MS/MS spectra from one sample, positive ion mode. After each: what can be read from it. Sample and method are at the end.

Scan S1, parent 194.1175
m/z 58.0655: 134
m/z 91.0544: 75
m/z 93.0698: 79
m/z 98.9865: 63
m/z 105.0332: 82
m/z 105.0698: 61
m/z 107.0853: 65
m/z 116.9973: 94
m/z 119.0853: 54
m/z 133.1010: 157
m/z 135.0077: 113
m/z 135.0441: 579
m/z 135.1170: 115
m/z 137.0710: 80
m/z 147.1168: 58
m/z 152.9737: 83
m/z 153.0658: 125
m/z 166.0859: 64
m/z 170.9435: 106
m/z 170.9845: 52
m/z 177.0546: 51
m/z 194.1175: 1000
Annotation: Precursor loses C2H4 to 166.0859, C3H9N to 135.0441. Likely formula C11H15NO2 ([M+H]+, ion C11H16NO2+). Retention time: 3.9 min.

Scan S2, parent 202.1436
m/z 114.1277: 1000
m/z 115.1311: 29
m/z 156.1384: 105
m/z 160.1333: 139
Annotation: Precursor loses C2H2O to 160.1333, CH2O2 to 156.1384. Likely N-Acetylaminooctanoic acid, CCCCCCC(NC(C)=O)C(=O)O (C10H19NO3, [M+H]+). Retention time: 3.8 min.
Possible structures for C10H19NO3 [M+H]+ (probability): 0.73 N-Acetylaminooctanoic acid, CCCCCCC(NC(C)=O)C(=O)O | 0.27 other

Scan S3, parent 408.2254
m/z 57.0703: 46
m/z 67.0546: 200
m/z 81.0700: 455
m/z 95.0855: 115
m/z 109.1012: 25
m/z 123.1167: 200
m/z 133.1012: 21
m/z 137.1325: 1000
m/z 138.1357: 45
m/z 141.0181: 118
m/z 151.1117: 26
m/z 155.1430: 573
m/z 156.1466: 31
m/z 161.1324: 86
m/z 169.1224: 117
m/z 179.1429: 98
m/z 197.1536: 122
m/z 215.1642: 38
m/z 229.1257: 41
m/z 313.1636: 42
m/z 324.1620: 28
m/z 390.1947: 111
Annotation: Fragments with one fitting formula: 155.1430 C10H19O+, 137.1325 C10H17+, 123.1167 C9H15+, 81.0700 C6H9+, 67.0546 C5H7+. Candidate ion formulas, none certain: C22H31N3NaO3+, score 0.18. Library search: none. Retention time: 3.9 min.

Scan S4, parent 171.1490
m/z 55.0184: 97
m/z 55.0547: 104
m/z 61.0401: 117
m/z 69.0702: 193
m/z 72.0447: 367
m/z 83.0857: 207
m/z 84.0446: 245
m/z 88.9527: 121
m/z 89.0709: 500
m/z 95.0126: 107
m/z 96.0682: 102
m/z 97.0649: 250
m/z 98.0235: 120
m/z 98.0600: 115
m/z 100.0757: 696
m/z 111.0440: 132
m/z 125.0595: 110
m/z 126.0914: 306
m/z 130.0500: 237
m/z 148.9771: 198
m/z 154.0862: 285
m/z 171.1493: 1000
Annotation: Precursor loses C2H7N to 126.0914. Likely formula C9H18N2O ([M+H]+, ion C9H19N2O+). Retention time: 3.9 min.

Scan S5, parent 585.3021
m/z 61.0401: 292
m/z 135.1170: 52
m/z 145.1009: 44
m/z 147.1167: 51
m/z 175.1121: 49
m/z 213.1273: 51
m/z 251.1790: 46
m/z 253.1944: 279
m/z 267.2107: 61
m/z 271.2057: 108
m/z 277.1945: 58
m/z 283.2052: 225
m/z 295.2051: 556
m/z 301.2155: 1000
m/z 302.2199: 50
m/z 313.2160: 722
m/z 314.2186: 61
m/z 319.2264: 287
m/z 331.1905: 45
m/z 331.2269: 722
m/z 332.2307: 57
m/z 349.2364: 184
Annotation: Fragments with one fitting formula: 147.1167 C11H15+, 135.1170 C10H15+. Candidate ion formulas, none certain: C28H45N2O11+, score 0.16. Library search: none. Retention time: 3.8 min.

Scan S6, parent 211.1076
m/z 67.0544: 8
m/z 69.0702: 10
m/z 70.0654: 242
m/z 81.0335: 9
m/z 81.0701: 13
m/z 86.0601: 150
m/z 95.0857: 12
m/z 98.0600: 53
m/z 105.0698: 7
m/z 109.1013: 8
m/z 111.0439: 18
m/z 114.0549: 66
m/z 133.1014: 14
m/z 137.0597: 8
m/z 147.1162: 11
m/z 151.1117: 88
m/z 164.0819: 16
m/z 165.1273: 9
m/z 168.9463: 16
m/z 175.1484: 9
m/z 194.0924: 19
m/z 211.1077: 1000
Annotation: Main product ions: 114.0549 C5H8NO2+, 86.0601 C4H8NO+, 70.0654 C4H8N+. Tentatively Cyclic-Pro-hyp, O=C1C2CC(O)CN2C(=O)C2CCCN12 or a related isomer (C10H14N2O3, [M+H]+). Retention time: 3.9 min.
Possible structures for C10H14N2O3 [M+H]+ (probability): 0.43 Cyclic-Pro-hyp, O=C1C2CC(O)CN2C(=O)C2CCCN12 | 0.57 other

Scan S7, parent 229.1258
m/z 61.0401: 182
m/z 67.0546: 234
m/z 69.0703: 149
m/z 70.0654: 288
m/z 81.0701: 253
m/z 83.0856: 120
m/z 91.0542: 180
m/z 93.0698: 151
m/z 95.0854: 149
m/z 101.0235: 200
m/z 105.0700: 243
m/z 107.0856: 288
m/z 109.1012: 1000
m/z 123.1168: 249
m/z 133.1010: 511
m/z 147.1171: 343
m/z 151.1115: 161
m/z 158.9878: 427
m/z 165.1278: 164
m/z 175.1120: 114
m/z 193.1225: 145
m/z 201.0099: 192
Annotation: Fragments with one fitting formula: 123.1168 C9H15+, 109.1012 C8H13+, 107.0856 C8H11+, 81.0701 C6H9+, 70.0654 C4H8N+. Commonly read as 70.0654 (proline immonium), though other structures fit. Formula: undetermined. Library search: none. Retention time: 3.8 min.

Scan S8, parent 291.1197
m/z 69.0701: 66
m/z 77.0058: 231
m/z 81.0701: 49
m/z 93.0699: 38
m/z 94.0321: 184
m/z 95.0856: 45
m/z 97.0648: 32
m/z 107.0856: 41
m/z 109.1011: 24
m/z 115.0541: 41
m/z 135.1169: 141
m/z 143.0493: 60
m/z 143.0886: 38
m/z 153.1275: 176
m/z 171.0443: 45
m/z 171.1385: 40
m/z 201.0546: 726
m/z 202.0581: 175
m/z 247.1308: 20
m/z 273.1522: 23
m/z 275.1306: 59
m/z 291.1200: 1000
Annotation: Best ion formula, uncertain: C14H20NaO5+. This ion alone may not settle the call. Retention time: 4.0 min.

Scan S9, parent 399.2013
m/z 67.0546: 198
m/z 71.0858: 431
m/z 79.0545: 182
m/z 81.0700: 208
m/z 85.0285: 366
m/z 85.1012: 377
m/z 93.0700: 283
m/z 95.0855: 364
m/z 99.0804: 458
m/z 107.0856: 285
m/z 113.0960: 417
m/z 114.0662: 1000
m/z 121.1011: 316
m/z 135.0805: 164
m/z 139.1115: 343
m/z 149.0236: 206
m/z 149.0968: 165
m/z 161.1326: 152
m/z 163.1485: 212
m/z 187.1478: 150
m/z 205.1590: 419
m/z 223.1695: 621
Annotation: Precursor loses C6H8O6 to 223.1695. Fragment formulas: 223.1695 C14H23O2+, 205.1590 C14H21O+, 99.0804 C6H11O+, 71.0858 C5H11+. The ion is C20H31O8+. Retention time: 3.8 min.

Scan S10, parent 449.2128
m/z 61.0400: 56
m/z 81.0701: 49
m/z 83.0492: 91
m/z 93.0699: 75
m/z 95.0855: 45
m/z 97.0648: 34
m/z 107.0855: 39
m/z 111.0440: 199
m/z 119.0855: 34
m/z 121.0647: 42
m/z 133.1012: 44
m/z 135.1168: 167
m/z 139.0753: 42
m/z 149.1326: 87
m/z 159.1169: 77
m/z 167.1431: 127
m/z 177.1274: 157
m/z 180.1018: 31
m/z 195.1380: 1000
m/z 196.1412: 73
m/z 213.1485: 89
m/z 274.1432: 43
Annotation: Candidate ion formulas, none certain: C19H33N2O10+, score 0.79. Assuming C19H33N2O10+: peaks explained: 195.1380 C12H19O2+, 177.1274 C12H17O+, 167.1431 C11H19O+, 135.1168 C10H15+, 111.0440 C6H7O2+, 83.0492 C5H7O+. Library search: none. Retention time: 3.8 min.

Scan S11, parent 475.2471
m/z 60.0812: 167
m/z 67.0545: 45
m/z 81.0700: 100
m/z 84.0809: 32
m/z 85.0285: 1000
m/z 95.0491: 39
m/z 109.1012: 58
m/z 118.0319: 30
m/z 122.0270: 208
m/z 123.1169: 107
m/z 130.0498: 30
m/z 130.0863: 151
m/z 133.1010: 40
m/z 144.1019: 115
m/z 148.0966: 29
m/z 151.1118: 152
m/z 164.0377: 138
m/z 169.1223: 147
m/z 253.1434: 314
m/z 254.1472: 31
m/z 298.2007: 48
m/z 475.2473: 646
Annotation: Likely formula C22H38N2O7S ([M+H]+, ion C22H39N2O7S+). Retention time: 3.8 min.
Possible structures for C22H38N2O7S [M+H]+ (probability): 0.15 CCCCCC=CC(CC(=O)OC(CC(=O)[O-])C[N+](C)(C)C)SCC(NC(C)=O)C(=O)O (in silico) | 0.85 other

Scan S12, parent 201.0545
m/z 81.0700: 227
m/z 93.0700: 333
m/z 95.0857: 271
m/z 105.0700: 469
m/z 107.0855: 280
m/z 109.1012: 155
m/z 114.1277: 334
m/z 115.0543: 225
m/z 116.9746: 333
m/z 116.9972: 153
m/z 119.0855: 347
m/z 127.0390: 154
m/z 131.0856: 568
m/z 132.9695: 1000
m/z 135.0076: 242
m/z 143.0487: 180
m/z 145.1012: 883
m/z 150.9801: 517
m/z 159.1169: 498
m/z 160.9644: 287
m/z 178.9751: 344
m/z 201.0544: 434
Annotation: Precursor loses C3H2O3 to 115.0543. Main product ions: 143.0487 C10H7O+, 115.0543 C9H7+. Best ion formula, uncertain: C12H9O3+. Some main peaks are unassigned, so the spectrum may be mixed. Retention time: 4.0 min.

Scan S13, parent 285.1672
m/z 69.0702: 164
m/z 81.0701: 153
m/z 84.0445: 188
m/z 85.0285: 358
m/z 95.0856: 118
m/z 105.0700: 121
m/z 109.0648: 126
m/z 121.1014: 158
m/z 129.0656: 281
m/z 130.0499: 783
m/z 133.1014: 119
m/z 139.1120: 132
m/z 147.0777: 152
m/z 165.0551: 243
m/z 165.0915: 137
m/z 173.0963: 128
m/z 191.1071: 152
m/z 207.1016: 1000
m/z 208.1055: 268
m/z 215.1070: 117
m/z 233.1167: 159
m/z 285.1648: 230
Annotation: Fragments with one fitting formula: 121.1014 C9H13+, 85.0285 C4H5O2+, 84.0445 C4H6NO+, 81.0701 C6H9+, 69.0702 C5H9+. Commonly read as 84.0445 (glutamate or glutamine fragment), though other structures fit. Formula: undetermined. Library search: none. Retention time: 3.9 min.

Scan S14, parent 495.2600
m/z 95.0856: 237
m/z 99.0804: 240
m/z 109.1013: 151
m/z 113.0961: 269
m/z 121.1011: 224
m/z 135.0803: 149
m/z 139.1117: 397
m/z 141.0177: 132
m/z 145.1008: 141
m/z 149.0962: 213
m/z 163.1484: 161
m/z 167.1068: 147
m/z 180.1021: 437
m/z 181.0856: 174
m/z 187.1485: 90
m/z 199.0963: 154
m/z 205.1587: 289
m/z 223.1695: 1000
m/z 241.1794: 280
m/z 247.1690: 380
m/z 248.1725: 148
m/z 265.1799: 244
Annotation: Fragments with one fitting formula: 139.1117 C9H15O+, 121.1011 C9H13+, 113.0961 C7H13O+, 99.0804 C6H11O+, 95.0856 C7H11+. Candidate ion formulas, none certain: C27H35N4O5+, score 0.24. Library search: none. Retention time: 3.8 min.

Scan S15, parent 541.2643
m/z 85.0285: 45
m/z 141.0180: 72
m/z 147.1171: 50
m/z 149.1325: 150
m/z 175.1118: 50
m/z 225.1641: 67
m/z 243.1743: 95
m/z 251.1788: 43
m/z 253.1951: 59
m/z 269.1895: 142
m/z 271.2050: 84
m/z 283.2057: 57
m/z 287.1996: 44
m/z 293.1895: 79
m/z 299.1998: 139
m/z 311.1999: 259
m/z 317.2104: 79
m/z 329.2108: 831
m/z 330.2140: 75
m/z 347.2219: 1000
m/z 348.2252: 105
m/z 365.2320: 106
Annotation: Precursor loses C6H8O6 to 365.2320. Tentatively CC12CCC(OC3OC(C(=O)O)C(O)C(O)C3O)CC1CCC1C2C(=O)CC2(C)C1CCC2(O)C(=O)CO or a related isomer (C27H40O11, [M+H]+). Retention time: 3.8 min.
Possible structures for C27H40O11 [M+H]+ (probability): 0.33 CC12CCC(OC3OC(C(=O)O)C(O)C(O)C3O)CC1CCC1C2C(=O)CC2(C)C1CCC2(O)C(=O)CO | 0.23 CC12CCC(O)CC1CCC1C2C(=O)CC2(C)C1CCC2(O)C(=O)COC1OC(C(=O)O)C(O)C(O)C1O | 0.44 other

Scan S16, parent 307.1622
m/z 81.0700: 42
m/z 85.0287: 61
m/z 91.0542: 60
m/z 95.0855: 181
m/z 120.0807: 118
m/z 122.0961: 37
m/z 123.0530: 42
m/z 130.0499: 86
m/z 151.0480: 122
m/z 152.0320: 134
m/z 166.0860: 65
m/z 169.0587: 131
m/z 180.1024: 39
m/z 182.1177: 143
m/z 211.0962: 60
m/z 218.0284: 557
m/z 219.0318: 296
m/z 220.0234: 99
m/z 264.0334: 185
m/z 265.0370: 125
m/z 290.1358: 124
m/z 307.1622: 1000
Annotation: Precursor loses NH3 to 290.1358. Likely formula C14H24N2O4 ([M+Na]+, ion C14H24N2NaO4+). A better scan would help confirm this. Retention time: 3.8 min.

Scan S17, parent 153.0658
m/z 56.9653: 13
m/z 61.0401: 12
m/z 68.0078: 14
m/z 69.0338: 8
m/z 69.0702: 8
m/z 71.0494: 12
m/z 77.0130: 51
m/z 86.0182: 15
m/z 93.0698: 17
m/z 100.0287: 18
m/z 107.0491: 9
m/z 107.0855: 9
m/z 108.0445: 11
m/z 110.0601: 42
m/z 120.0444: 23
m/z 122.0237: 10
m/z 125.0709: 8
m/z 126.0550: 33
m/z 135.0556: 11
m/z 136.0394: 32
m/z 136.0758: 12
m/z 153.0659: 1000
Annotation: Precursor loses NH3 to 136.0394, HCN to 126.0550, HNCO to 110.0601, CH3NO to 108.0445. Likely N1-Methyl-2-pyridone-5-carboxamide, Cn1cc(C(N)=O)ccc1=O (C7H8N2O2, [M+H]+). Retention time: 3.8 min.
Possible structures for C7H8N2O2 [M+H]+ (probability): 0.84 N1-Methyl-2-pyridone-5-carboxamide, Cn1cc(C(N)=O)ccc1=O | 0.16 other

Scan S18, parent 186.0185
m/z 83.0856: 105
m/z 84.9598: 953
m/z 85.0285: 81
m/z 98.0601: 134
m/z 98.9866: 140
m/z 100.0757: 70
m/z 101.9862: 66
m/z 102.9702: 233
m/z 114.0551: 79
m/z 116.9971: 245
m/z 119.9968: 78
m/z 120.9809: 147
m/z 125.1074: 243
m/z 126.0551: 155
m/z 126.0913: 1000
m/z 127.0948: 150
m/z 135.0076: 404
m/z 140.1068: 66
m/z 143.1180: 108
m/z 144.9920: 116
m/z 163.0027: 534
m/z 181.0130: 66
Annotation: Formula: undetermined. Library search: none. Retention time: 3.9 min.

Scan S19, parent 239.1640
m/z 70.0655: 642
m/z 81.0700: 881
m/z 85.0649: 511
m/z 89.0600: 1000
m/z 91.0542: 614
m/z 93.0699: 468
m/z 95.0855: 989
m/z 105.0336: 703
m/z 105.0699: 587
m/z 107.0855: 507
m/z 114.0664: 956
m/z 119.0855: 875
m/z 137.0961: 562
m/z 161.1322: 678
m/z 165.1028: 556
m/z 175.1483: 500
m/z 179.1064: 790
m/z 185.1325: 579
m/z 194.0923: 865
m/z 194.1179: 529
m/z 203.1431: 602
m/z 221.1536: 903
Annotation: Precursor loses H2O to 221.1536, 2 H2O to 203.1431, 3 H2O to 185.1325, CH2O2 + H2O to 175.1483. Fragments with one fitting formula: 161.1322 C12H17+, 119.0855 C9H11+, 95.0855 C7H11+, 89.0600 C4H9O2+, 81.0700 C6H9+. Commonly read as 89.0600 (polyethylene glycol unit), though other structures fit. Formula: undetermined. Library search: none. Retention time: 3.9 min.

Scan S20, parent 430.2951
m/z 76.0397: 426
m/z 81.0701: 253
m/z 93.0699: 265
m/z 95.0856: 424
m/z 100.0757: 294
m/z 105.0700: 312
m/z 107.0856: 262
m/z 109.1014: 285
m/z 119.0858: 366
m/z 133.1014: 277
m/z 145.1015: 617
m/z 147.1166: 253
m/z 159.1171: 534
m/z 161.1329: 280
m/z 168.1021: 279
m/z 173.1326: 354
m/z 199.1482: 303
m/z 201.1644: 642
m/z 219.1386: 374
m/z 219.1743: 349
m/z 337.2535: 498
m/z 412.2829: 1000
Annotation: The ion is C26H40NO4+. Class: Steroids and steroid derivatives. Retention time: 3.9 min.

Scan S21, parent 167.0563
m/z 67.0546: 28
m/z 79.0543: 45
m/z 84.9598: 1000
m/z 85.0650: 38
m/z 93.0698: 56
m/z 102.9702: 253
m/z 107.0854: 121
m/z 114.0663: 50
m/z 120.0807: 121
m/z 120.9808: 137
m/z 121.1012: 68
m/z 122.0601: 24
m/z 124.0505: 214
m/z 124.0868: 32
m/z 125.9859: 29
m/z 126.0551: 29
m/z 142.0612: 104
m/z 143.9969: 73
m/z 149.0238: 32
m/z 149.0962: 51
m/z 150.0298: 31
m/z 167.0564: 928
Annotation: Precursor loses HNCO to 124.0505. Best ion formula, uncertain: C6H7N4O2+. Some main peaks are unassigned, so the spectrum may be mixed. Retention time: 3.9 min.

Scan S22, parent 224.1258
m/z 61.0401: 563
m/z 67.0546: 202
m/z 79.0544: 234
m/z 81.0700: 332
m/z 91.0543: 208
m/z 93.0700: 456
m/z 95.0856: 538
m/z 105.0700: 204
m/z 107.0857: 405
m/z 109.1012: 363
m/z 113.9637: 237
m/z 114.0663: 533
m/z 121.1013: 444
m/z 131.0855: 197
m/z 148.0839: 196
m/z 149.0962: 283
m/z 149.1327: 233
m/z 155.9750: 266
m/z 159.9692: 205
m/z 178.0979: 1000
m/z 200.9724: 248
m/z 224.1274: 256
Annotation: The ion is C10H19NNaO3+. This ion alone may not settle the call. Retention time: 3.8 min.

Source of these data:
Species: Homo sapiens
Acquired on: Q Exactive
Preparation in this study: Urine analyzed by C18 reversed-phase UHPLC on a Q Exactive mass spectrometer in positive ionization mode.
Clinical group: type 1 diabetes
Method: C18 RP-UHPLC positive mode, Q Exactive
Material: urine
Study: SEED Grants - - Urine
